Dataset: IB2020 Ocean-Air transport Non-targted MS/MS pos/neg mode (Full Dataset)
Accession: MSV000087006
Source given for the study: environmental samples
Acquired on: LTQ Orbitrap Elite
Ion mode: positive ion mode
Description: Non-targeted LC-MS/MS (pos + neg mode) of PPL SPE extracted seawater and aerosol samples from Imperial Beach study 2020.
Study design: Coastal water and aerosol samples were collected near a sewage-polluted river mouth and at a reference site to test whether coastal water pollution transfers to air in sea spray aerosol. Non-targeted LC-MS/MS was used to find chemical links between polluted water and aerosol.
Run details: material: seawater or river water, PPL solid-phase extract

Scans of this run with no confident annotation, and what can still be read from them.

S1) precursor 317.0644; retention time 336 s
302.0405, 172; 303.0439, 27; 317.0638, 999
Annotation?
The ion is C16H13O7+. Class: Flavonoids. Confidence 1.00.
Annotated peaks: 317.0638: C16H13O7+ precursor; 302.0405: C15H10O7+•

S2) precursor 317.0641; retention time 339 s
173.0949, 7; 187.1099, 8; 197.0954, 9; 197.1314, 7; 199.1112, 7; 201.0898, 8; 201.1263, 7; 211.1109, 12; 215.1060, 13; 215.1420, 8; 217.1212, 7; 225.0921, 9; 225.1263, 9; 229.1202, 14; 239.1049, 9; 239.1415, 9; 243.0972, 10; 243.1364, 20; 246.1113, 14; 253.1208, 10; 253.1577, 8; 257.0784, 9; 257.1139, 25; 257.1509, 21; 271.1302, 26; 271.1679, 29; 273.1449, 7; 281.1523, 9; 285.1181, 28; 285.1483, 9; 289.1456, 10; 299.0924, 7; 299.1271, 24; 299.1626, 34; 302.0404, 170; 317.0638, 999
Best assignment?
The ion is C16H13O7+.

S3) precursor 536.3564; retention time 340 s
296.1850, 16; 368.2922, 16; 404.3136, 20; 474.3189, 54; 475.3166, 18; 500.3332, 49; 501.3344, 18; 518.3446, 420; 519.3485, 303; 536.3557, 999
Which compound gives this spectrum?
Ion formula probably C30H50NO7+. Confidence 0.83.
Annotated peaks: 536.3557: C30H50NO7+ precursor; 518.3446: C30H48NO6+; 500.3332: C30H46NO5+; 474.3189: C28H44NO5+; 404.3136: C25H42NO3+

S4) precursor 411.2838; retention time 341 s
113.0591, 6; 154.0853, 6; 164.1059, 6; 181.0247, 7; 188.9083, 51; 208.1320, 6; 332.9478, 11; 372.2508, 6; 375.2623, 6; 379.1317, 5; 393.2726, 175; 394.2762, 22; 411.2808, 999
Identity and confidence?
Ion formula probably C22H39N2O5+. Confidence 0.71.
Ranked candidates for C22H38N2O5 [M+H]+: CCC1C2CC(O)CCC2NC2C1CN1C(O)C3COC(O)C(O)(CC)C3CC21 (0.07); CC12COC(CN)OC1CCC1(C)C(CC(=O)N3CCCC3CO)C(O)CCC21 (0.06); not listed (0.87)
Annotated peaks: 411.2808: C22H39N2O5+ precursor; 393.2726: C22H37N2O4+

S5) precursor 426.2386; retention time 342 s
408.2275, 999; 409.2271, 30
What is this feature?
Likely formula C23H36ClNO4 ([M+H]+, ion C23H37ClNO4+). Confidence 0.82.
Ranked candidates for C23H36ClNO4 [M+H]+: CC(=CCC1CCCC2(CCCC2C(C)C=CC(O)C=C(Cl)CCO)N1)C(=O)O (0.45); not listed (0.55)
Annotated peaks: 408.2275: C23H35ClNO3+

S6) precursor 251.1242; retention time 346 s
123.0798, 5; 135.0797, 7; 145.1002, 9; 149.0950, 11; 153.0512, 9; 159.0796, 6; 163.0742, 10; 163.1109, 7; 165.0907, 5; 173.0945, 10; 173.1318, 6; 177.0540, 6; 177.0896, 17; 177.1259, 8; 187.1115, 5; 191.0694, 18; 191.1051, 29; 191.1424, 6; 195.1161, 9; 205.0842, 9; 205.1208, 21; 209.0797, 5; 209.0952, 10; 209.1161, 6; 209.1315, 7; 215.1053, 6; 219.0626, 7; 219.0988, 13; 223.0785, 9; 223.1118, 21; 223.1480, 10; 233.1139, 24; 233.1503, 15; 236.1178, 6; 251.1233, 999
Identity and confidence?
Likely formula C12H20O4 ([M+Na]+, ion C12H20NaO4+).

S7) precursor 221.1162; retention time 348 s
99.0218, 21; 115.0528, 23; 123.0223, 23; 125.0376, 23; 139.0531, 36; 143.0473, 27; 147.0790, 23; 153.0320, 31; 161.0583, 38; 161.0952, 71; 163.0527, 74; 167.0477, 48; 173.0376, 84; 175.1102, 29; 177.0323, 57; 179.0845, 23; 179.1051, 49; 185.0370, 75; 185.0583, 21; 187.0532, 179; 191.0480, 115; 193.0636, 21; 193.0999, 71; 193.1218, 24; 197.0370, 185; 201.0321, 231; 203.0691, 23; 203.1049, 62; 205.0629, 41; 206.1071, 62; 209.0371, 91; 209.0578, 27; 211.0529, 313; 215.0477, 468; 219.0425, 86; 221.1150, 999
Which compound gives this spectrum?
The ion is C13H17O3+. This scan alone may not settle the call.

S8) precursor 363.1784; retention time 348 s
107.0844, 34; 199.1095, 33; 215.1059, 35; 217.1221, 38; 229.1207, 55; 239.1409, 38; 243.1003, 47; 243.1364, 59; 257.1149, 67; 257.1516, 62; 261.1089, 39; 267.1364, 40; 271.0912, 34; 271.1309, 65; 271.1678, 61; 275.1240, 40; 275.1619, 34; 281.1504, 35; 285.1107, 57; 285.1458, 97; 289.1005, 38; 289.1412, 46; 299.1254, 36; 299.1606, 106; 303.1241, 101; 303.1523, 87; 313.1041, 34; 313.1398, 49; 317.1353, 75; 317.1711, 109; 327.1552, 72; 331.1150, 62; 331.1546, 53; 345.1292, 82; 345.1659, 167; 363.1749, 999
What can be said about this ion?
Mass differences fit H2O to 345.1659, CH2O2 to 317.1711, C2H6O to 317.1353, CH2O2 + H2O to 299.1606. Fragments with one fitting formula: 107.0844 C8H11+.

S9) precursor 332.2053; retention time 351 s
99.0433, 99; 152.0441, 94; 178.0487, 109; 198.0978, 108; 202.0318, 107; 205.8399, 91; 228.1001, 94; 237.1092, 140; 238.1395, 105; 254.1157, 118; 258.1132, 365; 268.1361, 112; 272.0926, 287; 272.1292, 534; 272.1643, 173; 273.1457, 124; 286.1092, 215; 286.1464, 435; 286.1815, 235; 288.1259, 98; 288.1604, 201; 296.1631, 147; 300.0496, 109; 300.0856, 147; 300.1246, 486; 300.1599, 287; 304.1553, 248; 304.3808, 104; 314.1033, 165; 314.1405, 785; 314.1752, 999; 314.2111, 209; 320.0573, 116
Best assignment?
Fragments with one fitting formula: 152.0441 C6H6N3O2+, 99.0433 C5H7O2+.

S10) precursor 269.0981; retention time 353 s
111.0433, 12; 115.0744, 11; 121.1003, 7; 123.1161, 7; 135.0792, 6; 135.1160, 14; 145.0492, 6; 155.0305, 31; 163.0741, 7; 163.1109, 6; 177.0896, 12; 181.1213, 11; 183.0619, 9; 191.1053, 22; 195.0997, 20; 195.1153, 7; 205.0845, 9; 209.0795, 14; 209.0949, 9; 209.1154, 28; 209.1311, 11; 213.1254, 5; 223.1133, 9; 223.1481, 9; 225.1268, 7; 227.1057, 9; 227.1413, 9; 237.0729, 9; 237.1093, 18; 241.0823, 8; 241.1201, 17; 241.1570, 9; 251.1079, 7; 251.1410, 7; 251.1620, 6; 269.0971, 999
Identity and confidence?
Fragments with one fitting formula: 115.0744 C6H11O2+, 111.0433 C6H7O2+.

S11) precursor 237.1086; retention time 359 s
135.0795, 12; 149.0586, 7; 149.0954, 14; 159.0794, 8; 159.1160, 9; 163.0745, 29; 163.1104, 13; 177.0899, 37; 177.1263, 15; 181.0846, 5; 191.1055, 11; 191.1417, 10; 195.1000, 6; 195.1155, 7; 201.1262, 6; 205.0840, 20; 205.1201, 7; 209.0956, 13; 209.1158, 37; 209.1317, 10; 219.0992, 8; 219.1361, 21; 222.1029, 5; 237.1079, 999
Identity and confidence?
The ion is C11H18NaO4+. This ion alone may not settle the call.

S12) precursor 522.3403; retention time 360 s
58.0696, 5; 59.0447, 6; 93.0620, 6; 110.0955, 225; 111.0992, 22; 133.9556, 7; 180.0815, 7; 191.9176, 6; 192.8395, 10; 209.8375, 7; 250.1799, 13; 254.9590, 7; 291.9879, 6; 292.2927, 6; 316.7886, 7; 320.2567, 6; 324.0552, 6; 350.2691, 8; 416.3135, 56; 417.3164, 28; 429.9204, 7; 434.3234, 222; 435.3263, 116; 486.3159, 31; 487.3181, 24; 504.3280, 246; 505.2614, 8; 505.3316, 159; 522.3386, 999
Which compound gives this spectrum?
Ion formula probably C29H48NO7+. Confidence 0.70.
Annotated peaks: 522.3386: C29H48NO7+ precursor; 504.3280: C29H46NO6+; 434.3234: C26H44NO4+; 416.3135: C26H42NO3+; 110.0955: C7H12N+

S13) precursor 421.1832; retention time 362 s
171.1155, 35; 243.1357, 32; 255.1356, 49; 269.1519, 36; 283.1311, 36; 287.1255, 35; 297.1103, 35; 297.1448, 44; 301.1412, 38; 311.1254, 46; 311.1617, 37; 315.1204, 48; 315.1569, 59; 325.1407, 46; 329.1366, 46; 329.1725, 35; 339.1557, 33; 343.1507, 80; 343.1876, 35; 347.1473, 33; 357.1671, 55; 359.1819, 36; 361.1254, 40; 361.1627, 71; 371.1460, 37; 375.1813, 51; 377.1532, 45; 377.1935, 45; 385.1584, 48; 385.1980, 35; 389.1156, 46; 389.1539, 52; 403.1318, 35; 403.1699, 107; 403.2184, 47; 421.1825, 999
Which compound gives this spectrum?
Likely formula C22H28O8 ([M+H]+, ion C22H29O8+). Confidence 0.87.
Annotated peaks: 421.1825: C22H29O8+ precursor; 377.1935: C21H29O6+; 371.1460: C21H23O6+; 361.1627: C20H25O6+; 361.1254: C19H21O7+; 359.1819: C21H27O5+; 357.1671: C21H25O5+; 347.1473: C19H23O6+; 343.1876: C21H27O4+; 343.1507: C20H23O5+; 339.1557: C21H23O4+; 329.1725: C20H25O4+; 329.1366: C19H21O5+; 325.1407: C20H21O4+; 315.1569: C19H23O4+; 315.1204: C18H19O5+; 311.1617: C20H23O3+; 311.1254: C19H19O4+; 301.1412: C18H21O4+; 287.1255: C17H19O4+; 283.1311: C18H19O3+; 269.1519: C18H21O2+; 255.1356: C17H19O2+; 243.1357: C16H19O2+; 171.1155: C13H15+

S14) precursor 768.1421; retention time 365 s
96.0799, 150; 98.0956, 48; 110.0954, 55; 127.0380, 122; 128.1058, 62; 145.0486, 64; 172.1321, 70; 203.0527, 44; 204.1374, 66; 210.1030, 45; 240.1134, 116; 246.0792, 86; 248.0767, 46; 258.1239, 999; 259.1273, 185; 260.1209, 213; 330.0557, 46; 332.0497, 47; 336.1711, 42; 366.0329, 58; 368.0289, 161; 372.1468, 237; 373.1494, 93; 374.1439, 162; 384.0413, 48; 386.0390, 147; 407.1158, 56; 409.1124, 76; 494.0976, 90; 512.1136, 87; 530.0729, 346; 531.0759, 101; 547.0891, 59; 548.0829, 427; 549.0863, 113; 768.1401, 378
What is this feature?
Fragments with one fitting formula: 172.1321 C9H18NO2+, 145.0486 C6H9O4+, 128.1058 C7H14NO+, 127.0380 C6H7O3+, 110.0954 C7H12N+, 96.0799 C6H10N+.

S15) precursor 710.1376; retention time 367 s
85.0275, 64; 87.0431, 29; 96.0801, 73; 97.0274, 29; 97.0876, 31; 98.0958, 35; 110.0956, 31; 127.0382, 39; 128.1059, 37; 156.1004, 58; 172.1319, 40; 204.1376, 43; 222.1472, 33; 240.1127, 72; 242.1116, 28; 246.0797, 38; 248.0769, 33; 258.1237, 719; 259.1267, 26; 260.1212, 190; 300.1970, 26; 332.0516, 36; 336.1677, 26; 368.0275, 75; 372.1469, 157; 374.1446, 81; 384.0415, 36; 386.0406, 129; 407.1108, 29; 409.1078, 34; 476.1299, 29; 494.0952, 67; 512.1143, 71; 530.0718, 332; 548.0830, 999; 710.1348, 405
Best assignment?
Mass differences fit C6H10O5 to 548.0830, C6H12O6 to 530.0718. Fragments with one fitting formula: 156.1004 C8H14NO2+, 96.0801 C6H10N+, 85.0275 C4H5O2+.

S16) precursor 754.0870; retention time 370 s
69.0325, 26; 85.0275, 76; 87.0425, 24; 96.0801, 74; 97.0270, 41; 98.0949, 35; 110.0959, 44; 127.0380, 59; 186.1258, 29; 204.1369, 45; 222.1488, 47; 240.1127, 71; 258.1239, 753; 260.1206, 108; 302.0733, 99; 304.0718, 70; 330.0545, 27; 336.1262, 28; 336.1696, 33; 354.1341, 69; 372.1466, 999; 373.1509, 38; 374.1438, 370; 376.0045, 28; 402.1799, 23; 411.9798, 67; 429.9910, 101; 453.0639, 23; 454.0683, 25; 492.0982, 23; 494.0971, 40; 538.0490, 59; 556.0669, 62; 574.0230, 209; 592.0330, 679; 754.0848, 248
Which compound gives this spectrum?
Mass differences fit C6H10O5 to 592.0330, C6H12O6 to 574.0230. Fragments with one fitting formula: 127.0380 C6H7O3+, 96.0801 C6H10N+, 85.0275 C4H5O2+.
